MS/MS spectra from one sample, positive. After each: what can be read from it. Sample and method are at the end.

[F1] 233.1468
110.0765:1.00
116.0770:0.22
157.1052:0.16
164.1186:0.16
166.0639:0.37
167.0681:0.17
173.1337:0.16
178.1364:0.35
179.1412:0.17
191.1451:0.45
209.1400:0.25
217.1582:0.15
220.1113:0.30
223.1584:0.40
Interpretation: Formula: undetermined. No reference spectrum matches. RT = 161 s

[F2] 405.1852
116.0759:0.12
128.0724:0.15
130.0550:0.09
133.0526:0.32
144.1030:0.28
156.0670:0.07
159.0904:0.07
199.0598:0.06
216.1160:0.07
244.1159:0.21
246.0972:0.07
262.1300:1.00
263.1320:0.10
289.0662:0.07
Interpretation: By mass alone: 156.0670 C7H10NO3+, 144.1030 C7H14NO2+, 128.0724 C6H10NO2+. Formula: undetermined. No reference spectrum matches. RT = 70 s

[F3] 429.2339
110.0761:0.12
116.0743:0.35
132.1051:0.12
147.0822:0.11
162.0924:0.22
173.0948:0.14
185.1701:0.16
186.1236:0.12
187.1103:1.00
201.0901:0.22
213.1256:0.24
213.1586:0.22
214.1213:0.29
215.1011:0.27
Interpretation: Formula: undetermined. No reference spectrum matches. RT = 152 s

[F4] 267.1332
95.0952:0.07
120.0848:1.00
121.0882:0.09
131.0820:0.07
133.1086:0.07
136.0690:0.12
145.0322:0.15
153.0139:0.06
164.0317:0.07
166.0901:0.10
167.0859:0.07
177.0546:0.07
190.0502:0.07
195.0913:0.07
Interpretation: Ion formula probably C13H19N2O4+. Much of the strong signal is not assigned to this ion. RT = 62 s

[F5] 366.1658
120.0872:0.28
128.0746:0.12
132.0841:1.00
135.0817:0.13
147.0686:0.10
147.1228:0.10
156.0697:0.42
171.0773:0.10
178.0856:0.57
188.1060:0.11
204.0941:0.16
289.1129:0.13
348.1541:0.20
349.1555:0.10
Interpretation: By mass alone: 135.0817 C9H11O+. Formula: undetermined. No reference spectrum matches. RT = 150 s

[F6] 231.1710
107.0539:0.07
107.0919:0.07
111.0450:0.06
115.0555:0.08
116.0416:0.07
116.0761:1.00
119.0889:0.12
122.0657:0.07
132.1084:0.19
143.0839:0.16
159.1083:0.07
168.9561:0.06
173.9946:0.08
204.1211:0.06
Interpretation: Ion formula probably C11H23N2O3+. This scan alone may not settle the call. Much of the strong signal is not assigned to this ion. RT = 74 s

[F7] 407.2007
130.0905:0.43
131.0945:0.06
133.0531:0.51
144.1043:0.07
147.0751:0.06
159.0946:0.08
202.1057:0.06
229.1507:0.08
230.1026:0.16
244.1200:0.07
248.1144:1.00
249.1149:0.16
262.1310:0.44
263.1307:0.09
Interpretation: Ion formula probably C17H31N2O9+. RT = 126 s.
Annotated peaks: 263.1307: C15H19O4+; 262.1310: C11H20NO6+; 248.1144: C10H18NO6+; 244.1200: C11H18NO5+; 230.1026: C10H16NO5+; 133.0531: C8H7NO+•

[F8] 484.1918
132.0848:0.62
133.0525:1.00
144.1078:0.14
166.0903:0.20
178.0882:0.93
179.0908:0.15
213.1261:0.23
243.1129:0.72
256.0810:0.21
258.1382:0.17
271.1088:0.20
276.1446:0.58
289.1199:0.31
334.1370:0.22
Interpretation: Tentative formulas, best first: C22H34N3O5S2+ (score 0.12, explains 90%). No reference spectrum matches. RT = 152 s

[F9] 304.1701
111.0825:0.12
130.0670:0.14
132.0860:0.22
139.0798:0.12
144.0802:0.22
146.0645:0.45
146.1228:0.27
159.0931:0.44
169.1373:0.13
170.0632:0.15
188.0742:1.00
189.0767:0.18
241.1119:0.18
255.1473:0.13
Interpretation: Formula: undetermined. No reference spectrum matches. RT = 149 s

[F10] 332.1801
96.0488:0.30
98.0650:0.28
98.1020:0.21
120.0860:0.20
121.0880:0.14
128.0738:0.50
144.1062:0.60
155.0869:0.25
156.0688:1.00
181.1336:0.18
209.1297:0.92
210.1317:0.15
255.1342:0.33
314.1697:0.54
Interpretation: Ion C14H26N3O6+, likely [M+H]+ of C14H25N3O6; structure open. RT = 135 s

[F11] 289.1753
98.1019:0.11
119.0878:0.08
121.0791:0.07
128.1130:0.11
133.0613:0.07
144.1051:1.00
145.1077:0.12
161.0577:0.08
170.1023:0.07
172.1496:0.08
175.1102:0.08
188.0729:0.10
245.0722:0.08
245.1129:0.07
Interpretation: Ion formula probably C13H25N2O5+. This scan alone may not settle the call. Much of the strong signal is not assigned to this ion. RT = 81 s

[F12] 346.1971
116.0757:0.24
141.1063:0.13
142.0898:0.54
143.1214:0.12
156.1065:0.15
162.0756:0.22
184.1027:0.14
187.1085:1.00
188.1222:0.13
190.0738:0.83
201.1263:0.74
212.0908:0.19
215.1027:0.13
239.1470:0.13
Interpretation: Ion C15H28N3O6+, likely [M+H]+ of C15H27N3O6; structure open. This scan alone may not settle the call. RT = 145 s.
Annotated peaks: 215.1027: C9H15N2O4+; 201.1263: C12H15N3+•; 190.0738: C10H10N2O2+•; 187.1085: C8H15N2O3+

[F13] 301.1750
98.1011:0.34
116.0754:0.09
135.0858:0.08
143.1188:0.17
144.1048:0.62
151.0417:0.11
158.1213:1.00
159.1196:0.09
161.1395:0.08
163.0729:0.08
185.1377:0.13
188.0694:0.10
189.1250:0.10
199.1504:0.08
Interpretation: By mass alone: 161.1395 C6H17N4O+. Formula: undetermined. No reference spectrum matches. RT = 137 s

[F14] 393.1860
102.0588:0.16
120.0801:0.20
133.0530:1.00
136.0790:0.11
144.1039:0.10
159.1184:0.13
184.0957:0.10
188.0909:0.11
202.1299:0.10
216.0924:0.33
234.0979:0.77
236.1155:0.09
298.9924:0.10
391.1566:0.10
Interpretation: By mass alone: 159.1184 C12H15+. Formula: undetermined. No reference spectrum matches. RT = 135 s

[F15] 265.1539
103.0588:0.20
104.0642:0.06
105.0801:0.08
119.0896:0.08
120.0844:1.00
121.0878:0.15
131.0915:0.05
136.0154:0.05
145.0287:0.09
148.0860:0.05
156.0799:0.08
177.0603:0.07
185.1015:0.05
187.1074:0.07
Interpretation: The ion is C14H21N2O3+. Much of the strong signal is not assigned to this ion. RT = 70 s

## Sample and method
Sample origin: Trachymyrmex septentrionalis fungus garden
MS platform: maXis
Study design: Fungus gardens of the fungus-growing ant Trachymyrmex septentrionalis were treated with Trichoderma sp. JKS1884 or PBS control or left untreated (dry), with or without ants. Fungus garden and ant extracts were sampled at day 0, 2 and 4 to follow metabolite changes during colonization.
Time: day 0
Extract: dichloromethane:methanol 2:1
Treatment: untreated (dry)
Material: fungus garden
Dataset: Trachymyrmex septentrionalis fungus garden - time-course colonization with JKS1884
